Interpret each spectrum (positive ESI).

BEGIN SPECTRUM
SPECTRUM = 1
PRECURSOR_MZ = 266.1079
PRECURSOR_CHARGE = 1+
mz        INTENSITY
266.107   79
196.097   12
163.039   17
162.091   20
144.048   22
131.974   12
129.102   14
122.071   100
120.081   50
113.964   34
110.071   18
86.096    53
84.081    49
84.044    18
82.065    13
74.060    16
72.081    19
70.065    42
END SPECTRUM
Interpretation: Low-mass fragments fit 122.071 C6H8N3+, 110.071 C5H8N3+, 74.060 C3H8NO+, 72.081 C4H10N+, 70.065 C4H8N+. No confident formula. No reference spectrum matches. Retention 1.4 min.

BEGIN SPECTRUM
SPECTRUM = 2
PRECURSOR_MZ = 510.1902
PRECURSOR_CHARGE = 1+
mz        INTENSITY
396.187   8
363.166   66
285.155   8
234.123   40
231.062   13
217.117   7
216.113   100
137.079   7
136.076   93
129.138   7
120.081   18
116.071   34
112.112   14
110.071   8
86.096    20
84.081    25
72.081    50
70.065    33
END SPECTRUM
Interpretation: Best ion formula, uncertain: C22H29N4O10+. The selected precursor is its M+1 isotope peak. Retention 1.4 min.

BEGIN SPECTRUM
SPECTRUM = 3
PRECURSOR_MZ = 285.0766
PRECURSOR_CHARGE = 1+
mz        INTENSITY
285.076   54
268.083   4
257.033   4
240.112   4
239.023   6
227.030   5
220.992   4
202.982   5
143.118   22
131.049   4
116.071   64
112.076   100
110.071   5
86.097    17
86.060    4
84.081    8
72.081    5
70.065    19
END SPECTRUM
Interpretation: Low-mass fragments fit 143.118 C7H15N2O+, 116.071 C5H10NO2+, 112.076 C6H10NO+, 86.097 C5H12N+, 84.081 C5H10N+, 70.065 C4H8N+. No confident formula. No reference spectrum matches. Retention 1.6 min.

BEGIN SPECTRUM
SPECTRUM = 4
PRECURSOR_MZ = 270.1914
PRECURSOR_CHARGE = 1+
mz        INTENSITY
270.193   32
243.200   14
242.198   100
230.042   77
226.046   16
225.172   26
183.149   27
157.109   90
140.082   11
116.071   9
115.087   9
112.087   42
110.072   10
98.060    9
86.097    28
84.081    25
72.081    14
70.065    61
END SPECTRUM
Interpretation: Precursor loses CO to 242.198. Low-mass fragments fit 140.082 C6H10N3O+, 115.087 C5H11N2O+, 70.065 C4H8N+. No confident formula. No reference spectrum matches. Retention 1.5 min.

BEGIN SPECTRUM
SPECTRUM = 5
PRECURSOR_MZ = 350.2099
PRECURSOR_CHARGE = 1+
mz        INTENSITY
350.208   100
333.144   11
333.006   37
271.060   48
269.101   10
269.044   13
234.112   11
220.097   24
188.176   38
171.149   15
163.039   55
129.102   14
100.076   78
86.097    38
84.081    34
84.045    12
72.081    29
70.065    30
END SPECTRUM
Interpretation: Low-mass fragments fit 100.076 C5H10NO+, 86.097 C5H12N+, 84.081 C5H10N+, 84.045 C4H6NO+, 72.081 C4H10N+, 70.065 C4H8N+. No confident formula. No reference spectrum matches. Retention 1.5 min.

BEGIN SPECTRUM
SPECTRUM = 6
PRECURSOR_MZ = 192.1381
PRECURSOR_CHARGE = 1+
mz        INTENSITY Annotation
192.138   41        C12H18NO+ precursor
174.128   5         C12H16N+ loss of H2O
167.977   5
163.059   22
162.055   3
146.060   8
133.065   6         C9H9O+ loss of C3H9N
129.020   4
115.075   5
106.073   9
105.070   100       C8H9+ loss of C4H9NO
91.054    4         C7H7+
END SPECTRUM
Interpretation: Best ion formula, uncertain: C12H18NO+. The call may need more than this one scan. Retention 1.5 min.

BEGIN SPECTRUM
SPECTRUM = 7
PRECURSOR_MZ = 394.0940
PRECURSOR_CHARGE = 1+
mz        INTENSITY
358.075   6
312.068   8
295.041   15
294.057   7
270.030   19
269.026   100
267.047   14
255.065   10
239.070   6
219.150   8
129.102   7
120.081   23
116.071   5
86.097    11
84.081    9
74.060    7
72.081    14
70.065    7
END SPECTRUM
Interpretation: Low-mass fragments fit 120.081 C8H10N+, 116.071 C5H10NO2+, 86.097 C5H12N+, 84.081 C5H10N+, 74.060 C3H8NO+, 72.081 C4H10N+, 70.065 C4H8N+. No confident formula. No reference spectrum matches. Retention 1.4 min.

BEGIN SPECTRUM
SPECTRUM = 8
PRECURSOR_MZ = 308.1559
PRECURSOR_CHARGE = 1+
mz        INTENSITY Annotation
308.158   68        C13H23N3NaO4+ precursor
257.032   26
239.022   38
211.105   33        C8H16N2NaO3+ loss of C5H7NO
205.053   100
177.054   27        C10H9O3+
166.086   71        C9H12NO2+
146.060   50        C9H8NO+
143.082   36        C6H11N2O2+
129.102   25        C6H13N2O+
125.060   41        C7H9O2+
120.081   67        C8H10N+
116.071   54        C5H10NO2+
115.087   68        C5H11N2O+
86.097    72        C5H12N+
84.081    67        C5H10N+
72.081    40        C4H10N+
70.065    56        C4H8N+
END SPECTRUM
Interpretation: Best ion formula, uncertain: C13H23N3NaO4+. This ion alone may not settle the call. Retention 1.5 min.

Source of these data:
Source: Mus musculus
Mass spectrometer: Q Exactive
Preparation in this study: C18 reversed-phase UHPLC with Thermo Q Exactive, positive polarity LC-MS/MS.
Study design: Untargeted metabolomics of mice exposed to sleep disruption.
Treatment: sleep disruption (group not specified)
Method: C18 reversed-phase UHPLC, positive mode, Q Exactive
Strain: C57BL/6N
Title: ONR MouseStudy
Tags: Sleep disruption
Repository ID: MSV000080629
